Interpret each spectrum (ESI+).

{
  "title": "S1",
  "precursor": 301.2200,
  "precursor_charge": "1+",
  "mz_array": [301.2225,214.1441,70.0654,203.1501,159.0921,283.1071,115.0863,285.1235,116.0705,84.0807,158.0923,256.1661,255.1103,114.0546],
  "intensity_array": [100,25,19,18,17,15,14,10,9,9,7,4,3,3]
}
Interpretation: By mass alone: 84.0807 C5H10N+, 70.0654 C4H8N+. tR 152 s.

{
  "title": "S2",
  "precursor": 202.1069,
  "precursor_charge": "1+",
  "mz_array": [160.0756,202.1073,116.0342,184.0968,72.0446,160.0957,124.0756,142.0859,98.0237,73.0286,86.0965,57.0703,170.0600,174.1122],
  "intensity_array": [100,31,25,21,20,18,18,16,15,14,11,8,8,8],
  "ion": ["","C9H16NO4+ precursor","C4H6NO3+ (loss of C5H10O)","C9H14NO3+ (loss of H2O)","C3H6NO+","","C7H10NO+ (loss of C2H6O3)","C7H12NO2+ (loss of C2H4O2)","C4H4NO2+","C3H5O2+","C5H12N+","C4H9+","","C8H16NO3+ (loss of CO)"]
}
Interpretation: Tentative composition C9H16NO4+. Another ion of the same compound would help confirm this. Estimated probability 0.88. tR 154 s.

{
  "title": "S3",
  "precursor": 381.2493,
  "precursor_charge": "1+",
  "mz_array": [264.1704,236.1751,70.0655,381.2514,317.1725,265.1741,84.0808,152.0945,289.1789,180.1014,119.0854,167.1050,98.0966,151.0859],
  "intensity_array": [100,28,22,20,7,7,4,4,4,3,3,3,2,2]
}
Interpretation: Tentative formulas, best first: C19H33N4O4+ (85% of fragment height). The first would be C19H32N4O4 as [M+H]+. Under C19H33N4O4+: fragments: 264.1704 C14H22N3O2+, 236.1751 C13H22N3O+, 84.0808 C5H10N+, 70.0655 C4H8N+. tR 156 s.

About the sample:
Sample origin: Homo sapiens
MS platform: Q Exactive
Study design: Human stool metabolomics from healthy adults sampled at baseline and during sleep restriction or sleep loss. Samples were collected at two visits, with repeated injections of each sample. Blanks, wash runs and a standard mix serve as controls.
Material: stool
Method: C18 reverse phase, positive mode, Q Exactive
Extract: ethanol-water (9:1)
Treatment: baseline (normal sleep)
Time: visit 2
Dataset: ONR Primary - Stool
Accession: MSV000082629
